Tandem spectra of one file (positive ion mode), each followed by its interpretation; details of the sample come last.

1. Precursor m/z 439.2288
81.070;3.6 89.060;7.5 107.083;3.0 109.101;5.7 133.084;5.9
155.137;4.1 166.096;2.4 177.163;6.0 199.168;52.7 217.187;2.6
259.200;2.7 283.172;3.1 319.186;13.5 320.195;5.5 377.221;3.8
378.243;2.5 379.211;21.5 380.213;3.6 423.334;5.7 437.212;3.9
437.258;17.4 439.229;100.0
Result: C21H36NaO8+; most likely C21H36O8 as [M+Na]+. No structure assigned. Likely class: Carboxylic acids and derivatives. Estimated probability 0.86. Retention 345 s.
Fragment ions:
  m/z 439.229 precursor
  m/z 379.211 C21H31O6+
  m/z 319.186 C17H28NaO4+
  m/z 199.168 C12H23O2+
  m/z 177.163 C13H21+
  m/z 109.101 C8H13+
  m/z 89.060 C4H9O2+
  m/z 81.070 C6H9+
Candidates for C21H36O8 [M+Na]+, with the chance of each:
  [(2S,3S,4R)-2,3,4-triacetyloxytridecyl] acetate, CCCCCCCCCC(OC(C)=O)C(OC(C)=O)C(COC(C)=O)OC(C)=O 16%
  [7-acetyloxy-4,4-bis(3-acetyloxypropyl)heptyl] acetate, CC(=O)OCCCC(CCCOC(C)=O)(CCCOC(C)=O)CCCOC(C)=O 9%
  none of these 75%

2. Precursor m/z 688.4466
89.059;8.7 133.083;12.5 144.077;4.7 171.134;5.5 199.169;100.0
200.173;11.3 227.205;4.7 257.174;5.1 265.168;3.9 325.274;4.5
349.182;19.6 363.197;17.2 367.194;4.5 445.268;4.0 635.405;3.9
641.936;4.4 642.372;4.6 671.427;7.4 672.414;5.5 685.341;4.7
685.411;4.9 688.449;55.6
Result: Ion formula probably C32H66NO14+. This scan alone may not settle the call. Estimated probability 0.77. Retention 345 s.
Fragment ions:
  m/z 688.449 precursor
  m/z 672.414 C31H62NO14+
  m/z 367.194 C16H31O9+
  m/z 325.274 C20H37O3+
  m/z 257.174 C14H25O4+
  m/z 199.169 C12H23O2+
  m/z 89.059 C4H9O2+

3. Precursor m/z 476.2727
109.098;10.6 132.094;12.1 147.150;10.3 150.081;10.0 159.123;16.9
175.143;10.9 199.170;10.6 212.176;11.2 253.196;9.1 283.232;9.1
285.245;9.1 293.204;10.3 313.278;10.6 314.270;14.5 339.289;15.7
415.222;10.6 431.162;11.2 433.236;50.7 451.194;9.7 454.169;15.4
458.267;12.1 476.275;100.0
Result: Composition C21H44NNaO7P+; not identified further. This scan alone may not settle the call. Retention 353 s.

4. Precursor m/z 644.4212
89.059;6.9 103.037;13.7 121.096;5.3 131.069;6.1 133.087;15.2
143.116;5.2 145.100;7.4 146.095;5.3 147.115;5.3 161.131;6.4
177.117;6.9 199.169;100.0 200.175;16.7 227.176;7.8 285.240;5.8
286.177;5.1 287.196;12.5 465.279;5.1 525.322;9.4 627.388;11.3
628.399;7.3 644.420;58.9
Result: Ion formula probably C30H62NO13+. This scan alone may not settle the call. Estimated probability 0.80. Retention 345 s.
Fragment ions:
  m/z 644.420 precursor
  m/z 285.240 C17H33O3+
  m/z 199.169 C12H23O2+
  m/z 145.100 C11H13+
  m/z 89.059 C4H9O2+

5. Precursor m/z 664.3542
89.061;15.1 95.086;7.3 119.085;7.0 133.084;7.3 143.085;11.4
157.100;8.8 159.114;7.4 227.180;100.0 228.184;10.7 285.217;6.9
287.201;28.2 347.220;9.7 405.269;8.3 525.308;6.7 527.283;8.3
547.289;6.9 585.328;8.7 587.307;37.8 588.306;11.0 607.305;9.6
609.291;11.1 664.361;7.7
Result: Ion formula probably C31H54NO14+. This ion alone may not settle the call. Estimated probability 0.79. Retention 349 s.
Fragment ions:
  m/z 587.307 C29H47O12+
  m/z 585.328 C30H49O11+
  m/z 547.289 C30H43O9+
  m/z 527.283 C27H43O10+
  m/z 347.220 C21H31O4+
  m/z 287.201 C19H27O2+
  m/z 227.180 C17H23+
  m/z 157.100 C12H13+
  m/z 143.085 C11H11+
  m/z 119.085 C9H11+
  m/z 95.086 C7H11+

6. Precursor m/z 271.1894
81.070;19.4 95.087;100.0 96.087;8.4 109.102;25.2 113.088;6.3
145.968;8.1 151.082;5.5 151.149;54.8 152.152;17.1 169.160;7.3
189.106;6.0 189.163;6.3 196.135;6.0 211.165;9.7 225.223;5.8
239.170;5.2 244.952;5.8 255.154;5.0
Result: Ion formula probably C15H27O4+. This scan alone may not settle the call. Retention 351 s.

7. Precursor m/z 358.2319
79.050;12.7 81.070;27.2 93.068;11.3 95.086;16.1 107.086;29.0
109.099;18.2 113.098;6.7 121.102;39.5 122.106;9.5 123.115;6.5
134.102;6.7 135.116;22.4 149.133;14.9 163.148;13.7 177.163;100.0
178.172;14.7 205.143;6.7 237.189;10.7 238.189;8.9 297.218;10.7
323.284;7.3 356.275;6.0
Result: Fragments with one fitting formula: 163.148 C12H19+, 135.116 C10H15+, 121.102 C9H13+, 107.086 C8H11+, 95.086 C7H11+, 81.070 C6H9+. No formula scored well. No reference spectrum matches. Retention 349 s.

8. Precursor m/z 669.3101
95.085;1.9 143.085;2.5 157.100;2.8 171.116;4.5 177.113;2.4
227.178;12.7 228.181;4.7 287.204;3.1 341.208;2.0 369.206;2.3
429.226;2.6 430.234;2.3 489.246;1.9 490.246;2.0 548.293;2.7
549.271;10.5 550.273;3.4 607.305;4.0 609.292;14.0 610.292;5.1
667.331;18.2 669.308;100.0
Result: Ion formula probably C31H50NaO14+. Estimated probability 0.71. Retention 351 s.
Fragment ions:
  m/z 669.308 precursor
  m/z 610.292 C29H47NaO12+•
  m/z 609.292 C31H45O12+
  m/z 607.305 C30H48NaO11+
  m/z 549.271 C29H41O10+
  m/z 548.293 C28H45NaO9+•
  m/z 489.246 C25H38NaO8+
  m/z 430.234 C23H35NaO6+•
  m/z 429.226 C23H34NaO6+
  m/z 341.208 C20H30NaO3+
  m/z 227.178 C17H23+
  m/z 171.116 C13H15+
  m/z 143.085 C11H11+
  m/z 95.085 C7H11+

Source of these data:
Source: Homo sapiens
MS platform: maXis impact HD
Study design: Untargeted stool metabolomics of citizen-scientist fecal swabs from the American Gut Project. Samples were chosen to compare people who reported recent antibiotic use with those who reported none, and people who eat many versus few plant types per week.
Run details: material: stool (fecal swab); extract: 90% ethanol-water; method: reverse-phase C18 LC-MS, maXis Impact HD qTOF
Title: American Gut Phase 1 - Metabolomics
Repository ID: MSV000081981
